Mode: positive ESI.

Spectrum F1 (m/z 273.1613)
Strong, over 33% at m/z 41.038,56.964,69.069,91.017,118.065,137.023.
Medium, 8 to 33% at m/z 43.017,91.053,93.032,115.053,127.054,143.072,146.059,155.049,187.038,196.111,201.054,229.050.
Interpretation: Ion formula probably C16H21N2O2+. RT = 262 s.
Fragment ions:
41.038 = C3H5+
43.017 = C2H3O+
69.069 = C5H9+
91.053 = C7H7+
93.032 = C6H5O+
115.053 = C9H7+
118.065 = C8H8N+
127.054 = C10H7+
143.072 = C10H9N+•
146.059 = C9H8NO+
155.049 = C11H7O+
196.111 = C14H14N+ (C2H7NO2 lost)

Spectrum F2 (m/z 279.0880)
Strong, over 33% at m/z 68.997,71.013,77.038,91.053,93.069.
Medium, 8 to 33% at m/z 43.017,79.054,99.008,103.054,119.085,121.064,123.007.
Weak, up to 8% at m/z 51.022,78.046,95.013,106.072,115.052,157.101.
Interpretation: C14H15O6+; most likely C14H14O6 as [M+H]+. No structure assigned. RT = 266 s.
Fragment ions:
43.017 = C2H3O+
51.022 = C4H3+
68.997 = C3HO2+
71.013 = C3H3O2+
77.038 = C6H5+
79.054 = C6H7+
91.053 = C7H7+
93.069 = C7H9+
95.013 = C5H3O2+
99.008 = C4H3O3+
103.054 = C8H7+
119.085 = C9H11+
121.064 = C8H9O+

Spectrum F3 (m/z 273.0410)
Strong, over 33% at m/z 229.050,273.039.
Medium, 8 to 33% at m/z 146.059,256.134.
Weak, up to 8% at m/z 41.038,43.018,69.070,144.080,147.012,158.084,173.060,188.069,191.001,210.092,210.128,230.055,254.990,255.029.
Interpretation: Ion formula probably C14H9O6+. RT = 265 s.
Fragment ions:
173.060 = C11H9O2+ (C3O4 lost)
229.050 = C13H9O4+ (CO2 lost)
273.039 = C14H9O6+ precursor

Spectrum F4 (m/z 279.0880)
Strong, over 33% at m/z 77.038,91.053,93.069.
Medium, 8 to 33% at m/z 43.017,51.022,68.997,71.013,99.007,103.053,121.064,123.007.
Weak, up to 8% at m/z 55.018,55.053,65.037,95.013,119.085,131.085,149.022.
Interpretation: C14H15O6+; most likely C14H14O6 as [M+H]+. No structure assigned. RT = 264 s.
Fragment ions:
43.017 = C2H3O+
51.022 = C4H3+
55.018 = C3H3O+
55.053 = C4H7+
65.037 = C5H5+
68.997 = C3HO2+
71.013 = C3H3O2+
77.038 = C6H5+
91.053 = C7H7+
93.069 = C7H9+
95.013 = C5H3O2+
99.007 = C4H3O3+
103.053 = C8H7+
121.064 = C8H9O+
149.022 = C8H5O3+

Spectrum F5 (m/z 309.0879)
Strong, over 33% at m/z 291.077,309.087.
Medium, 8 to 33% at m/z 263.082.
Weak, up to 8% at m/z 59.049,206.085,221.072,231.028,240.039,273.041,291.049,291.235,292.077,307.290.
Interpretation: C17H13N2O4+; most likely C17H12N2O4 as [M+H]+. No structure assigned. A better scan would help confirm this. RT = 266 s.
Fragment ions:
291.077 = C17H11N2O3+ (H2O lost)
309.087 = C17H13N2O4+ precursor
Possible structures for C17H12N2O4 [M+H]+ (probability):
Flazin, O=C(O)c1cc2c([nH]c3ccccc32)c(-c2ccc(CO)o2)n1 0.38
Chaetominedione, O=c1[nH]c(=O)c(-c2ccc(CO)o2)c2[nH]c3ccccc3cc1-2 0.07
O=C(O)CN1C(=O)c2ccccc2N2C(=O)c3ccccc3C12 0.03
other 0.52

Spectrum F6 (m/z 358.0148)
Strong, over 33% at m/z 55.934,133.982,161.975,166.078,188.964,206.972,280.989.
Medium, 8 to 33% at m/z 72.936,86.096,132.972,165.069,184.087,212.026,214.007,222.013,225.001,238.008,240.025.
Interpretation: Likely calcium adduct ion: CaC13H15O7Cl+. RT = 262 s

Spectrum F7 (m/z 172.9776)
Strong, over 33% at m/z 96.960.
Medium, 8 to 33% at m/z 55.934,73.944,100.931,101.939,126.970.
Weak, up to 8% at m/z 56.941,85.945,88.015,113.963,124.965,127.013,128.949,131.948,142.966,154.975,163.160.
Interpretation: Reads as inorganic or metal-containing ion. RT = 268 s

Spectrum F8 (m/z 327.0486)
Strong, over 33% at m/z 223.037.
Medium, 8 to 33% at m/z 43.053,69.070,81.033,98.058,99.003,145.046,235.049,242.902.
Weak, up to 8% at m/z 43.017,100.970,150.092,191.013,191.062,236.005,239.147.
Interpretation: Ion formula probably C15H12NaO7+. A better scan would help confirm this. RT = 263 s.
Fragment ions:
43.017 = C2H3O+
43.053 = C3H7+
81.033 = C5H5O+

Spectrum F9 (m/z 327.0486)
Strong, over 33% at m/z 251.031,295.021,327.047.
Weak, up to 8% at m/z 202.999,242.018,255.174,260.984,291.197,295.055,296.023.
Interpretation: C15H12NaO7+; most likely C15H12O7 as [M+Na]+. No structure assigned. RT = 265 s.
Fragment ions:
295.021 = C14H8NaO6+ (CH4O lost)
327.047 = C15H12NaO7+ precursor

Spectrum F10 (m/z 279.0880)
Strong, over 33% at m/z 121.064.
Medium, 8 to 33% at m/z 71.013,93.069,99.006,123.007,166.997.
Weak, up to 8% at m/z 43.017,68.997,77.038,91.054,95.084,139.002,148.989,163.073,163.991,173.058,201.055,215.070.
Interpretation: C14H15O6+; most likely C14H14O6 as [M+H]+. No structure assigned. RT = 261 s.
Fragment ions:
71.013 = C3H3O2+
77.038 = C6H5+
91.054 = C7H7+
93.069 = C7H9+
99.006 = C4H3O3+
121.064 = C8H9O+
173.058 = C11H9O2+
215.070 = C13H11O3+ (CH2O2 + H2O lost)

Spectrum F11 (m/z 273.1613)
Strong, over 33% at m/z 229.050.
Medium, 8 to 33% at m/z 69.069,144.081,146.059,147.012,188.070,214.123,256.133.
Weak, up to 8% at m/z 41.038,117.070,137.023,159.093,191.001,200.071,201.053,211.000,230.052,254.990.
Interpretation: C16H21N2O2+; most likely C16H20N2O2 as [M+H]+. No structure assigned. RT = 262 s

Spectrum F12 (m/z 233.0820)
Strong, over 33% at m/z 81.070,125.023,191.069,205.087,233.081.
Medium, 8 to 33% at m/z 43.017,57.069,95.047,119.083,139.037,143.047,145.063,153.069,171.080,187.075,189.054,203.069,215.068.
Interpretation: C13H13O4+; most likely C13H12O4 as [M+H]+. No structure assigned. RT = 264 s.
Fragment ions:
43.017 = C2H3O+
81.070 = C6H9+
125.023 = C6H5O3+
139.037 = C7H7O3+ (C6H6O lost)
145.063 = C10H9O+ (C3H4O3 lost)
153.069 = C12H9+ (CH4O4 lost)
171.080 = C12H11O+ (CH2O3 lost)
187.075 = C12H11O2+ (CH2O2 lost)
189.054 = C11H9O3+ (C2H4O lost)
191.069 = C11H11O3+ (C2H2O lost)
203.069 = C12H11O3+ (CH2O lost)
215.068 = C13H11O3+ (H2O lost)
233.081 = C13H13O4+ precursor
Possible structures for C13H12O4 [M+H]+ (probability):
O=C1OC(=O)C2C3CC(C12)C1C2C=CC(O2)C31 0.07
O=C1CC=C(C=Cc2ccc(C(=O)O)o2)CC1 0.04
other 0.89

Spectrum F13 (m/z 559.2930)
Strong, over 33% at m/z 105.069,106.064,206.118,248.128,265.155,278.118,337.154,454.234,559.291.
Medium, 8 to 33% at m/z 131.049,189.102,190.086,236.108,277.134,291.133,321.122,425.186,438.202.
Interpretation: C32H39N4O5+; most likely C32H38N4O5 as [M+H]+. No structure assigned. RT = 266 s.
Fragment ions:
105.069 = C8H9+
106.064 = C7H8N+
131.049 = C9H7O+
189.102 = C11H13N2O+
190.086 = C11H12NO2+
206.118 = C12H16NO2+
248.128 = C14H18NO3+
265.155 = C14H21N2O3+
277.134 = C18H17N2O+
291.133 = C15H19N2O4+
321.122 = C19H17N2O3+
337.154 = C20H21N2O3+
425.186 = C27H25N2O3+
559.291 = C32H39N4O5+ precursor
Possible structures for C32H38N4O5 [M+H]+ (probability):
CC(C)C(NC(=O)CC(NC(=O)CC(NC(=O)CC(N)c1ccccc1)c1ccccc1)c1ccccc1)C(=O)O (in silico) 0.20
other 0.80

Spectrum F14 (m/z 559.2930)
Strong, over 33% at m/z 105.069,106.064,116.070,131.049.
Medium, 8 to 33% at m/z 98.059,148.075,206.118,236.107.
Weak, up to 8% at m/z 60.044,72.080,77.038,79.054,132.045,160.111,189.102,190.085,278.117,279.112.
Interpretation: Ion formula probably C32H39N4O5+. RT = 264 s.
Fragment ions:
72.080 = C4H10N+
98.059 = C5H8NO+
105.069 = C8H9+
106.064 = C7H8N+
116.070 = C5H10NO2+
131.049 = C9H7O+
132.045 = C8H6NO+
148.075 = C9H10NO+
189.102 = C11H13N2O+
190.085 = C11H12NO2+
206.118 = C12H16NO2+
236.107 = C16H14NO+
278.117 = C18H16NO2+
279.112 = C17H15N2O2+

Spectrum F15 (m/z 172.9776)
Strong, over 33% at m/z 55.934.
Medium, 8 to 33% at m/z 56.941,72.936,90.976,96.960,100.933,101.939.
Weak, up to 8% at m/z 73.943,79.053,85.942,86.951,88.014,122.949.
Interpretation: Reads as inorganic or metal-containing ion. RT = 268 s

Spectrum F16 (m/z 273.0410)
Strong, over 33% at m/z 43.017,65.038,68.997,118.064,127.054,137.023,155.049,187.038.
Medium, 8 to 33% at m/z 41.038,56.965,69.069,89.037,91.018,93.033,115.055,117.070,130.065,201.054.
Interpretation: Ion formula probably C14H9O6+. RT = 263 s.
Fragment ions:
43.017 = C2H3O+
68.997 = C3HO2+
89.037 = C7H5+
93.033 = C6H5O+
127.054 = C10H7+
137.023 = C7H5O3+
155.049 = C11H7O+
187.038 = C11H7O3+ (C3H2O3 lost)
201.054 = C12H9O3+ (C2O3 lost)

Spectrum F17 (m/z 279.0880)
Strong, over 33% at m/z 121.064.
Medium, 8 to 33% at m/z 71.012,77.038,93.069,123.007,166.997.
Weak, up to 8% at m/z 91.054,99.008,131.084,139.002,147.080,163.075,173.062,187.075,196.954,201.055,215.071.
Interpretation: C14H15O6+; most likely C14H14O6 as [M+H]+. No structure assigned. RT = 267 s.
Fragment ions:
71.012 = C3H3O2+
77.038 = C6H5+
91.054 = C7H7+
93.069 = C7H9+
121.064 = C8H9O+
187.075 = C12H11O2+ (C2H4O4 lost)

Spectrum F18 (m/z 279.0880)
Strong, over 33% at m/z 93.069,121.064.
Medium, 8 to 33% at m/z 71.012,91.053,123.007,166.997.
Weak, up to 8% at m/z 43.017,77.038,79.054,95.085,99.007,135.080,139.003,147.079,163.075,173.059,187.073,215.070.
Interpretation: C14H15O6+; most likely C14H14O6 as [M+H]+. No structure assigned. RT = 264 s.
Fragment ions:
71.012 = C3H3O2+
77.038 = C6H5+
91.053 = C7H7+
93.069 = C7H9+
99.007 = C4H3O3+
121.064 = C8H9O+
215.070 = C13H11O3+ (CH2O2 + H2O lost)

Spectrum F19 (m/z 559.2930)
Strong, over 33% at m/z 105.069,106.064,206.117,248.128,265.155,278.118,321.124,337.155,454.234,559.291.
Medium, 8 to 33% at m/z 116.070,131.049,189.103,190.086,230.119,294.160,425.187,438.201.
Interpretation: C32H39N4O5+; most likely C32H38N4O5 as [M+H]+. No structure assigned. RT = 267 s.
Fragment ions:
105.069 = C8H9+
106.064 = C7H8N+
116.070 = C5H10NO2+
131.049 = C9H7O+
190.086 = C11H12NO2+
206.117 = C12H16NO2+
248.128 = C14H18NO3+
265.155 = C14H21N2O3+
278.118 = C18H16NO2+
321.124 = C19H17N2O3+
337.155 = C20H21N2O3+
438.201 = C24H28N3O5+
559.291 = C32H39N4O5+ precursor
Possible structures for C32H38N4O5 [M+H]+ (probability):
CC(C)C(NC(=O)CC(NC(=O)CC(NC(=O)CC(N)c1ccccc1)c1ccccc1)c1ccccc1)C(=O)O (in silico) 0.20
other 0.80

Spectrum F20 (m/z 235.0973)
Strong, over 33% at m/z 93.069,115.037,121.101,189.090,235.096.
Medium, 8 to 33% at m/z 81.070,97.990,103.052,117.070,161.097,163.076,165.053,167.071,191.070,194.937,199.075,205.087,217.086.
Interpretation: C13H15O4+; most likely C13H14O4 as [M+H]+. No structure assigned. RT = 268 s.
Fragment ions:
81.070 = C6H9+
93.069 = C7H9+
117.070 = C9H9+
121.101 = C9H13+
163.076 = C10H11O2+ (C3H4O2 lost)
165.053 = C9H9O3+ (C4H6O lost)
167.071 = C9H11O3+ (C4H4O lost)
189.090 = C12H13O2+ (CH2O2 lost)
191.070 = C11H11O3+ (C2H4O lost)
199.075 = C13H11O2+ (2 H2O lost)
217.086 = C13H13O3+ (H2O lost)
235.096 = C13H15O4+ precursor
Possible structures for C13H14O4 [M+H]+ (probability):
CC1OC(=O)C2=C1OC1C=CCC(C)(C1)C2=O 0.13
other 0.87

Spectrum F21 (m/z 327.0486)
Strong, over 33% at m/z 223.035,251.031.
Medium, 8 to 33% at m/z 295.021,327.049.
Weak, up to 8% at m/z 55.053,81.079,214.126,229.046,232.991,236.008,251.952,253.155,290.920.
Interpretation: Ion formula probably C15H12NaO7+. A better scan would help confirm this. RT = 265 s.
Fragment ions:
55.053 = C4H7+
223.035 = C12H8NaO3+
251.031 = C13H8NaO4+ (C2H4O3 lost)
295.021 = C14H8NaO6+ (CH4O lost)
327.049 = C15H12NaO7+ precursor

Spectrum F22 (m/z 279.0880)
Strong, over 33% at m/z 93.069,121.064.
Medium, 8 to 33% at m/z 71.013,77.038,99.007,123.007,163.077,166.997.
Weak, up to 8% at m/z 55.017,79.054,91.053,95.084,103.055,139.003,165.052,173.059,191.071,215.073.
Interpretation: C14H15O6+; most likely C14H14O6 as [M+H]+. No structure assigned. RT = 266 s.
Fragment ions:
71.013 = C3H3O2+
77.038 = C6H5+
79.054 = C6H7+
91.053 = C7H7+
93.069 = C7H9+
95.084 = C7H11+
99.007 = C4H3O3+
121.064 = C8H9O+
173.059 = C11H9O2+

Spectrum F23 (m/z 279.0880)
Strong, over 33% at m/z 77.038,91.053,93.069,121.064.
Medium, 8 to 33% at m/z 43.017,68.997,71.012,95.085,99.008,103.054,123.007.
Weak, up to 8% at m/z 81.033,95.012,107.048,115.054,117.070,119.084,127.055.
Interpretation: C14H15O6+; most likely C14H14O6 as [M+H]+. No structure assigned. RT = 261 s.
Fragment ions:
43.017 = C2H3O+
68.997 = C3HO2+
71.012 = C3H3O2+
77.038 = C6H5+
81.033 = C5H5O+
91.053 = C7H7+
93.069 = C7H9+
95.012 = C5H3O2+
95.085 = C7H11+
99.008 = C4H3O3+
103.054 = C8H7+
107.048 = C7H7O+
115.054 = C9H7+
117.070 = C9H9+
121.064 = C8H9O+

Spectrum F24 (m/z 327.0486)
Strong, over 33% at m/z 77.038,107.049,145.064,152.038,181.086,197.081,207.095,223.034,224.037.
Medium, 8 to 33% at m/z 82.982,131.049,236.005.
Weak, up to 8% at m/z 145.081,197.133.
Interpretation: Ion formula probably C15H12NaO7+. A better scan would help confirm this. Much of the strong signal is not assigned to this ion. RT = 265 s

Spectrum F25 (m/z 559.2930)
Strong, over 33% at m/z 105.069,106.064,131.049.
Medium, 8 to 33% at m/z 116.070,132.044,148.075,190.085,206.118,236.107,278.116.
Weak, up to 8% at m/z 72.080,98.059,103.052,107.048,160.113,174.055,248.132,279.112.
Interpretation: Ion formula probably C32H39N4O5+. RT = 267 s.
Fragment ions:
98.059 = C5H8NO+
105.069 = C8H9+
106.064 = C7H8N+
107.048 = C7H7O+
116.070 = C5H10NO2+
131.049 = C9H7O+
132.044 = C8H6NO+
148.075 = C9H10NO+
190.085 = C11H12NO2+
206.118 = C12H16NO2+
236.107 = C16H14NO+
278.116 = C18H16NO2+
279.112 = C17H15N2O2+

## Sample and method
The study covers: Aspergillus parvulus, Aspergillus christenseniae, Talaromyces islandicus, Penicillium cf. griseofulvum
MS platform: 6545 Q-TOF LC/MS
Dataset: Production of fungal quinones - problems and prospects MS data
Tags: Penicillium, quinones, toluquinone, terreic acid, anthraquinones
MassIVE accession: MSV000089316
